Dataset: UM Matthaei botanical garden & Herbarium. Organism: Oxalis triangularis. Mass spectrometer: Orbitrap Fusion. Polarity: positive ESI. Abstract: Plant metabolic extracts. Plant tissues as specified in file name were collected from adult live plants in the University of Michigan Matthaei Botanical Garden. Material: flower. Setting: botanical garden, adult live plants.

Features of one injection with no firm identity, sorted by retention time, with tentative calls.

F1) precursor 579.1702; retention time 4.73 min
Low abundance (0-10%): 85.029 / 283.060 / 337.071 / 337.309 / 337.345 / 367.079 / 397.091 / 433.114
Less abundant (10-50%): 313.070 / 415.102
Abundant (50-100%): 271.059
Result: Ion C27H31O14+, likely [M+H]+ of C27H30O14; structure open. (p = 0.99).
Peak formulas, by exact mass: 85.029: C4H5O2+ | 271.059: C15H11O5+ | 283.060: C16H11O5+ | 313.070: C17H13O6+ | 337.071: C19H13O6+ | 397.091: C21H17O8+ (C6H14O6 lost) | 415.102: C21H19O9+ (C6H12O5 lost) | 433.114: C21H21O10+ (C6H10O4 lost)
Ranked candidates for C27H30O14 [M+H]+: Vitexin-2''-O-rhamnoside, CC1OC(OC2C(c3c(O)cc(O)c4c(=O)cc(-c5ccc(O)cc5)oc34)OC(CO)C(O)C2O)C(O)C(O)C1O: 15% | other: 85%

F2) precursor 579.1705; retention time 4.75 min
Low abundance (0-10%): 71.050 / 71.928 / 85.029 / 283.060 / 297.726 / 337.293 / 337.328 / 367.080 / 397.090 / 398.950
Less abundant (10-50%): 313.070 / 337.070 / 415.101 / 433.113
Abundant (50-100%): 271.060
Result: Ion C27H31O14+, likely [M+H]+ of C27H30O14; structure open. (p = 0.99).
Peak formulas, by exact mass: 85.029: C4H5O2+ | 271.060: C15H11O5+ | 283.060: C16H11O5+ | 313.070: C17H13O6+ | 337.070: C19H13O6+ | 367.080: C20H15O7+ | 415.101: C21H19O9+ (C6H12O5 lost) | 433.113: C21H21O10+ (C6H10O4 lost)
Ranked candidates for C27H30O14 [M+H]+: Vitexin-2''-O-rhamnoside, CC1OC(OC2C(c3c(O)cc(O)c4c(=O)cc(-c5ccc(O)cc5)oc34)OC(CO)C(O)C2O)C(O)C(O)C1O: 15% | other: 85%

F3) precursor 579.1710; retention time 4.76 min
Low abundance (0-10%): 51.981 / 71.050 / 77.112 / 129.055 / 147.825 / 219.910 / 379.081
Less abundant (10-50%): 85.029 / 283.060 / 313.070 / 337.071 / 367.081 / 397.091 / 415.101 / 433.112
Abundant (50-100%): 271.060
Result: Ion C27H31O14+, likely [M+H]+ of C27H30O14; structure open. (p = 0.99).
Peak formulas, by exact mass: 71.050: C4H7O+ | 85.029: C4H5O2+ | 129.055: C6H9O3+ | 271.060: C15H11O5+ | 283.060: C16H11O5+ | 313.070: C17H13O6+ | 337.071: C19H13O6+ | 367.081: C20H15O7+ | 397.091: C21H17O8+ (C6H14O6 lost) | 415.101: C21H19O9+ (C6H12O5 lost) | 433.112: C21H21O10+ (C6H10O4 lost)
Ranked candidates for C27H30O14 [M+H]+: Vitexin-2''-O-rhamnoside, CC1OC(OC2C(c3c(O)cc(O)c4c(=O)cc(-c5ccc(O)cc5)oc34)OC(CO)C(O)C2O)C(O)C(O)C1O: 15% | other: 85%

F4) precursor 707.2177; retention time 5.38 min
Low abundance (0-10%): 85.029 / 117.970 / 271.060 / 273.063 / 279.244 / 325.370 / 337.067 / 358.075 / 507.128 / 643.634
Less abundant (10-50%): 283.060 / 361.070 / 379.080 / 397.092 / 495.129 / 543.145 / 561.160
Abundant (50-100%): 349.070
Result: Ion formula probably C33H39O17+. (p = 0.84).
Peak formulas, by exact mass: 85.029: C4H5O2+ | 271.060: C15H11O5+ | 283.060: C16H11O5+ | 349.070: C20H13O6+ | 361.070: C21H13O6+ | 379.080: C21H15O7+ | 397.092: C21H17O8+ | 495.129: C26H23O10+ | 561.160: C27H29O13+ (C6H10O4 lost)

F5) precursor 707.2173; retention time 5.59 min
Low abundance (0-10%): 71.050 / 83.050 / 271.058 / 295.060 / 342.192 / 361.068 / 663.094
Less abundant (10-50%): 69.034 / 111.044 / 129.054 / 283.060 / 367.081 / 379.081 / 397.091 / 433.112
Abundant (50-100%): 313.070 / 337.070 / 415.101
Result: Ion formula probably C33H39O17+. Class: Flavonoids. (p = 0.89).
Peak formulas, by exact mass: 69.034: C4H5O+ | 71.050: C4H7O+ | 83.050: C5H7O+ | 111.044: C6H7O2+ | 129.054: C6H9O3+ | 283.060: C16H11O5+ | 295.060: C17H11O5+ | 313.070: C17H13O6+ | 337.070: C19H13O6+ | 367.081: C20H15O7+ | 379.081: C21H15O7+ | 397.091: C21H17O8+ | 415.101: C21H19O9+ | 433.112: C21H21O10+

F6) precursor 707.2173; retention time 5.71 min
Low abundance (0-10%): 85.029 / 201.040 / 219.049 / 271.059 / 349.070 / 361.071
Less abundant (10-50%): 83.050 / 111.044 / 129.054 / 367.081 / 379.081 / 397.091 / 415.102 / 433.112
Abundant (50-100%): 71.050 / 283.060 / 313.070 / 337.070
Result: Ion C33H39O17+, likely [M+H]+ of C33H38O17; structure open. Class: Flavonoids. (p = 0.70).
Peak formulas, by exact mass: 71.050: C4H7O+ | 83.050: C5H7O+ | 85.029: C4H5O2+ | 111.044: C6H7O2+ | 129.054: C6H9O3+ | 201.040: C8H9O6+ | 219.049: C8H11O7+ | 271.059: C15H11O5+ | 283.060: C16H11O5+ | 313.070: C17H13O6+ | 337.070: C19H13O6+ | 349.070: C20H13O6+ | 361.071: C21H13O6+ | 367.081: C20H15O7+ | 379.081: C21H15O7+ | 397.091: C21H17O8+ | 415.102: C21H19O9+ | 433.112: C21H21O10+

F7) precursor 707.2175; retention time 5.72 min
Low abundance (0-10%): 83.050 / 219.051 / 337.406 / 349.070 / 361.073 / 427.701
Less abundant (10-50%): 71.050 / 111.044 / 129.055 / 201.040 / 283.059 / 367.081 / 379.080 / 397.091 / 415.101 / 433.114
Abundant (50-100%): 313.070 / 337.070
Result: Ion formula probably C33H39O17+. Class: Flavonoids. (p = 0.89).
Peak formulas, by exact mass: 71.050: C4H7O+ | 83.050: C5H7O+ | 111.044: C6H7O2+ | 129.055: C6H9O3+ | 201.040: C8H9O6+ | 219.051: C8H11O7+ | 313.070: C17H13O6+ | 337.070: C19H13O6+ | 349.070: C20H13O6+ | 367.081: C20H15O7+ | 379.080: C21H15O7+ | 397.091: C21H17O8+ | 415.101: C21H19O9+ | 433.114: C21H21O10+

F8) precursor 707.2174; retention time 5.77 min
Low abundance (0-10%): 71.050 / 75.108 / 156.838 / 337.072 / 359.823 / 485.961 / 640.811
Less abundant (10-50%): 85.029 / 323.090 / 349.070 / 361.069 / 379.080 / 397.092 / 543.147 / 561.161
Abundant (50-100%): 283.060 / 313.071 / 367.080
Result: Ion formula probably C33H39O17+. Class: Flavonoids. (p = 0.84).
Peak formulas, by exact mass: 71.050: C4H7O+ | 85.029: C4H5O2+ | 283.060: C16H11O5+ | 313.071: C17H13O6+ | 323.090: C19H15O5+ | 337.072: C19H13O6+ | 349.070: C20H13O6+ | 367.080: C20H15O7+ | 397.092: C21H17O8+ | 561.161: C27H29O13+ (C6H10O4 lost)

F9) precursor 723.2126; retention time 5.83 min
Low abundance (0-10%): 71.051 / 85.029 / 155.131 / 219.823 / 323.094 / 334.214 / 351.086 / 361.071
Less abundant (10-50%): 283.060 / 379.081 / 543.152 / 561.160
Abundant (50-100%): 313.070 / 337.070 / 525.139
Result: Ion C33H39O18+, likely [M+H]+ of C33H38O18; structure open. (p = 0.71).
Peak formulas, by exact mass: 283.060: C16H11O5+ | 313.070: C17H13O6+ | 337.070: C19H13O6+ | 351.086: C20H15O6+ | 361.071: C21H13O6+ | 379.081: C21H15O7+ | 525.139: C27H25O11+ (C6H14O7 lost) | 543.152: C27H27O12+ (C6H12O6 lost) | 561.160: C27H29O13+ (C6H10O5 lost)

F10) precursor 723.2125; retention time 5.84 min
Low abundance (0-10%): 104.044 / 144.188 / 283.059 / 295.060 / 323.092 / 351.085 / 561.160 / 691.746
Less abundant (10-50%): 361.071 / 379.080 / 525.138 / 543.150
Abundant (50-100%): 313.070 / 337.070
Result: Ion C33H39O18+, likely [M+H]+ of C33H38O18; structure open. (p = 0.71).
Peak formulas, by exact mass: 283.059: C16H11O5+ | 295.060: C17H11O5+ | 313.070: C17H13O6+ | 323.092: C19H15O5+ | 337.070: C19H13O6+ | 351.085: C20H15O6+ | 361.071: C21H13O6+ | 379.080: C21H15O7+ | 525.138: C27H25O11+ (C6H14O7 lost) | 543.150: C27H27O12+ (C6H12O6 lost) | 561.160: C27H29O13+ (C6H10O5 lost)

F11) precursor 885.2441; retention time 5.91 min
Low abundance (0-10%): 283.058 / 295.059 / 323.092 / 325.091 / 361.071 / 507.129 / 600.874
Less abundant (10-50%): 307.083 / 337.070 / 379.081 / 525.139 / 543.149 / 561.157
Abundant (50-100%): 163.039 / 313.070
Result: Ion formula probably C42H45O21+. (p = 0.51).
Peak formulas, by exact mass: 163.039: C9H7O3+ | 307.083: C15H15O7+ | 313.070: C17H13O6+ | 325.091: C15H17O8+ | 337.070: C19H13O6+ | 361.071: C21H13O6+ | 379.081: C21H15O7+ | 507.129: C27H23O10+ | 525.139: C27H25O11+ | 543.149: C27H27O12+

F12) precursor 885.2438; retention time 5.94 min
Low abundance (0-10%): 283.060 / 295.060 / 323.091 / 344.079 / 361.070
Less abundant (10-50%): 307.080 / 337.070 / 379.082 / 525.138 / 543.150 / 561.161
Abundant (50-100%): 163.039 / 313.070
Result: Ion formula probably C42H45O21+. (p = 0.51).
Peak formulas, by exact mass: 163.039: C9H7O3+ | 283.060: C16H11O5+ | 307.080: C15H15O7+ | 313.070: C17H13O6+ | 323.091: C19H15O5+ | 337.070: C19H13O6+ | 379.082: C21H15O7+ | 525.138: C27H25O11+ | 543.150: C27H27O12+ | 561.161: C27H29O13+

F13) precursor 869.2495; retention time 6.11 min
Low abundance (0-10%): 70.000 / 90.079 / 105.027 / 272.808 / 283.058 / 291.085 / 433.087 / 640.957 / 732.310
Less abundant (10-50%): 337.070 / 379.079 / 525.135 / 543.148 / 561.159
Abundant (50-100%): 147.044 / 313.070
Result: Ion formula probably C42H45O20+. This ion alone may not settle the call. (p = 0.56).
Peak formulas, by exact mass: 147.044: C9H7O2+ | 313.070: C17H13O6+ | 337.070: C19H13O6+ | 543.148: C27H27O12+ | 561.159: C27H29O13+

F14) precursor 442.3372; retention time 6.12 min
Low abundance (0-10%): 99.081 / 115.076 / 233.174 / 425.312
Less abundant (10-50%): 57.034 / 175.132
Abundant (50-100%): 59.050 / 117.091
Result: Likely PPG (7), CC(O)COC(C)COC(C)COC(C)COC(C)COC(C)COC(C)CO (C21H44O8, [M+NH4]+). Class: Organooxygen compounds. (p = 0.86).
Peak formulas, by exact mass: 57.034: C3H5O+ | 59.050: C3H7O+ | 99.081: C6H11O+ | 117.091: C6H13O2+ | 175.132: C9H19O3+ | 233.174: C12H25O4+
Ranked candidates for C21H44O8 [M+NH4]+: PPG (7), CC(O)COC(C)COC(C)COC(C)COC(C)COC(C)COC(C)CO: 86% | CC(O)COCC(C)OCC(C)OCC(C)OCC(C)OCC(C)OCC(C)O: 3% | other: 11%

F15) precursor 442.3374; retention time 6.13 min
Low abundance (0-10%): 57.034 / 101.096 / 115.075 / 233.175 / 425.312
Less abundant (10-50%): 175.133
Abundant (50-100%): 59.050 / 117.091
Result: Likely PPG (7), CC(O)COC(C)COC(C)COC(C)COC(C)COC(C)COC(C)CO (C21H44O8, [M+NH4]+). Class: Organooxygen compounds. (p = 0.86).
Peak formulas, by exact mass: 57.034: C3H5O+ | 59.050: C3H7O+ | 115.075: C6H11O2+ | 117.091: C6H13O2+ | 175.133: C9H19O3+ | 233.175: C12H25O4+ | 425.312: C21H45O8+ (NH3 lost)
Ranked candidates for C21H44O8 [M+NH4]+: PPG (7), CC(O)COC(C)COC(C)COC(C)COC(C)COC(C)COC(C)CO: 86% | CC(O)COCC(C)OCC(C)OCC(C)OCC(C)OCC(C)OCC(C)O: 3% | other: 11%

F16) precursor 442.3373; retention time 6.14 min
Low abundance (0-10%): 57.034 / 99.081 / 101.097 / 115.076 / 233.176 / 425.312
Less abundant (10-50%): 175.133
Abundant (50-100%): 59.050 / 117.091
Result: Likely PPG (7), CC(O)COC(C)COC(C)COC(C)COC(C)COC(C)COC(C)CO (C21H44O8, [M+NH4]+). Class: Organooxygen compounds. (p = 0.86).
Peak formulas, by exact mass: 57.034: C3H5O+ | 59.050: C3H7O+ | 101.097: C6H13O+ | 115.076: C6H11O2+ | 117.091: C6H13O2+ | 175.133: C9H19O3+ | 233.176: C12H25O4+ | 425.312: C21H45O8+ (NH3 lost)
Ranked candidates for C21H44O8 [M+NH4]+: PPG (7), CC(O)COC(C)COC(C)COC(C)COC(C)COC(C)COC(C)CO: 86% | CC(O)COCC(C)OCC(C)OCC(C)OCC(C)OCC(C)OCC(C)O: 3% | other: 11%

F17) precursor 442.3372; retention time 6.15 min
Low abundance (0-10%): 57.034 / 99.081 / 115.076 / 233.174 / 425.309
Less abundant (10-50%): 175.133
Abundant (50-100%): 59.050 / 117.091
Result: Likely PPG (7), CC(O)COC(C)COC(C)COC(C)COC(C)COC(C)COC(C)CO (C21H44O8, [M+NH4]+). Class: Organooxygen compounds. (p = 0.86).
Peak formulas, by exact mass: 57.034: C3H5O+ | 59.050: C3H7O+ | 115.076: C6H11O2+ | 117.091: C6H13O2+ | 175.133: C9H19O3+ | 233.174: C12H25O4+
Ranked candidates for C21H44O8 [M+NH4]+: PPG (7), CC(O)COC(C)COC(C)COC(C)COC(C)COC(C)COC(C)CO: 86% | CC(O)COCC(C)OCC(C)OCC(C)OCC(C)OCC(C)OCC(C)O: 3% | other: 11%

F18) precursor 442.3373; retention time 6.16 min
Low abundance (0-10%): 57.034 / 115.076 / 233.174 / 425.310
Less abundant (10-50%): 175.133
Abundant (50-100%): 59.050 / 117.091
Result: Likely PPG (7), CC(O)COC(C)COC(C)COC(C)COC(C)COC(C)COC(C)CO (C21H44O8, [M+NH4]+). Class: Organooxygen compounds. (p = 0.86).
Peak formulas, by exact mass: 57.034: C3H5O+ | 59.050: C3H7O+ | 117.091: C6H13O2+ | 175.133: C9H19O3+ | 233.174: C12H25O4+ | 425.310: C21H45O8+ (NH3 lost)
Ranked candidates for C21H44O8 [M+NH4]+: PPG (7), CC(O)COC(C)COC(C)COC(C)COC(C)COC(C)COC(C)CO: 86% | CC(O)COCC(C)OCC(C)OCC(C)OCC(C)OCC(C)OCC(C)O: 3% | other: 11%

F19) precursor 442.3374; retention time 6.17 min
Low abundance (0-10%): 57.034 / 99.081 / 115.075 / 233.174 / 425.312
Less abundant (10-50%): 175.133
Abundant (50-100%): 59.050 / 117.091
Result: Likely PPG (7), CC(O)COC(C)COC(C)COC(C)COC(C)COC(C)COC(C)CO (C21H44O8, [M+NH4]+). Class: Organooxygen compounds. (p = 0.86).
Peak formulas, by exact mass: 57.034: C3H5O+ | 59.050: C3H7O+ | 117.091: C6H13O2+ | 175.133: C9H19O3+ | 233.174: C12H25O4+ | 425.312: C21H45O8+ (NH3 lost)
Ranked candidates for C21H44O8 [M+NH4]+: PPG (7), CC(O)COC(C)COC(C)COC(C)COC(C)COC(C)COC(C)CO: 86% | CC(O)COCC(C)OCC(C)OCC(C)OCC(C)OCC(C)OCC(C)O: 3% | other: 11%

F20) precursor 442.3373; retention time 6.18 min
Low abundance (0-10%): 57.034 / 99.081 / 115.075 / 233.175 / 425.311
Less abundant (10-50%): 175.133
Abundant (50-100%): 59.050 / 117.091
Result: Likely PPG (7), CC(O)COC(C)COC(C)COC(C)COC(C)COC(C)COC(C)CO (C21H44O8, [M+NH4]+). Class: Organooxygen compounds. (p = 0.86).
Peak formulas, by exact mass: 57.034: C3H5O+ | 59.050: C3H7O+ | 115.075: C6H11O2+ | 117.091: C6H13O2+ | 175.133: C9H19O3+ | 233.175: C12H25O4+ | 425.311: C21H45O8+ (NH3 lost)
Ranked candidates for C21H44O8 [M+NH4]+: PPG (7), CC(O)COC(C)COC(C)COC(C)COC(C)COC(C)COC(C)CO: 86% | CC(O)COCC(C)OCC(C)OCC(C)OCC(C)OCC(C)OCC(C)O: 3% | other: 11%

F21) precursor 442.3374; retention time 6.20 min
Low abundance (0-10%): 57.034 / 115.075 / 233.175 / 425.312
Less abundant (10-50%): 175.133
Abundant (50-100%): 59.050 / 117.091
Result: Likely PPG (7), CC(O)COC(C)COC(C)COC(C)COC(C)COC(C)COC(C)CO (C21H44O8, [M+NH4]+). Class: Organooxygen compounds. (p = 0.86).
Peak formulas, by exact mass: 57.034: C3H5O+ | 59.050: C3H7O+ | 115.075: C6H11O2+ | 117.091: C6H13O2+ | 175.133: C9H19O3+ | 233.175: C12H25O4+ | 425.312: C21H45O8+ (NH3 lost)
Ranked candidates for C21H44O8 [M+NH4]+: PPG (7), CC(O)COC(C)COC(C)COC(C)COC(C)COC(C)COC(C)CO: 86% | CC(O)COCC(C)OCC(C)OCC(C)OCC(C)OCC(C)OCC(C)O: 3% | other: 11%

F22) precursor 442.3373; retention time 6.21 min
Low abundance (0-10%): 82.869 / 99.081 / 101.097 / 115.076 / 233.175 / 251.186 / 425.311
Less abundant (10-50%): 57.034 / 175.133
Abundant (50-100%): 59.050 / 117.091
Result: Likely PPG (7), CC(O)COC(C)COC(C)COC(C)COC(C)COC(C)COC(C)CO (C21H44O8, [M+NH4]+). Class: Organooxygen compounds. (p = 0.86).
Peak formulas, by exact mass: 57.034: C3H5O+ | 59.050: C3H7O+ | 117.091: C6H13O2+ | 175.133: C9H19O3+ | 233.175: C12H25O4+
Ranked candidates for C21H44O8 [M+NH4]+: PPG (7), CC(O)COC(C)COC(C)COC(C)COC(C)COC(C)COC(C)CO: 86% | CC(O)COCC(C)OCC(C)OCC(C)OCC(C)OCC(C)OCC(C)O: 3% | other: 11%

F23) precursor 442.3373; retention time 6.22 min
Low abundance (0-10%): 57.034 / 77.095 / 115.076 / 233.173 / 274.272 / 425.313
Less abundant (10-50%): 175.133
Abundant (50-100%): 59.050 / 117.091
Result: Likely PPG (7), CC(O)COC(C)COC(C)COC(C)COC(C)COC(C)COC(C)CO (C21H44O8, [M+NH4]+). Class: Organooxygen compounds. (p = 0.85).
Peak formulas, by exact mass: 57.034: C3H5O+ | 59.050: C3H7O+ | 115.076: C6H11O2+ | 117.091: C6H13O2+ | 175.133: C9H19O3+ | 425.313: C21H45O8+ (NH3 lost)
Ranked candidates for C21H44O8 [M+NH4]+: PPG (7), CC(O)COC(C)COC(C)COC(C)COC(C)COC(C)COC(C)CO: 85% | CC(O)COCC(C)OCC(C)OCC(C)OCC(C)OCC(C)OCC(C)O: 3% | other: 12%

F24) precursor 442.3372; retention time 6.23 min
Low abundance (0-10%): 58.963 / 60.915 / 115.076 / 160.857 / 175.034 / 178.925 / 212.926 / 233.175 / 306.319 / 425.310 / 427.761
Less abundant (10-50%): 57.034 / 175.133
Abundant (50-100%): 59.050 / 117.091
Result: Likely PPG (7), CC(O)COC(C)COC(C)COC(C)COC(C)COC(C)COC(C)CO (C21H44O8, [M+NH4]+). Class: Organooxygen compounds. (p = 0.85).
Peak formulas, by exact mass: 57.034: C3H5O+ | 59.050: C3H7O+ | 115.076: C6H11O2+ | 117.091: C6H13O2+ | 175.133: C9H19O3+ | 233.175: C12H25O4+ | 425.310: C21H45O8+ (NH3 lost)
Ranked candidates for C21H44O8 [M+NH4]+: PPG (7), CC(O)COC(C)COC(C)COC(C)COC(C)COC(C)COC(C)CO: 85% | CC(O)COCC(C)OCC(C)OCC(C)OCC(C)OCC(C)OCC(C)O: 3% | other: 12%

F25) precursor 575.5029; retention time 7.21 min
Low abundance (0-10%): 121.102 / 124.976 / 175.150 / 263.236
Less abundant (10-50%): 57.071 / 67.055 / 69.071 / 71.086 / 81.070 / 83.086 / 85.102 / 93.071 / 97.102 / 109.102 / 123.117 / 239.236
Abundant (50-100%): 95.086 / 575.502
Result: Ion C37H67O4+, likely [M+H-H2O]+ of C37H68O5; structure open. (p = 0.80).
Peak formulas, by exact mass: 57.071: C4H9+ | 67.055: C5H7+ | 69.071: C5H9+ | 71.086: C5H11+ | 81.070: C6H9+ | 83.086: C6H11+ | 85.102: C6H13+ | 93.071: C7H9+ | 95.086: C7H11+ | 97.102: C7H13+ | 109.102: C8H13+ | 121.102: C9H13+ | 123.117: C9H15+ | 239.236: C16H31O+ | 263.236: C18H31O+ | 575.502: C37H67O4+ (precursor)
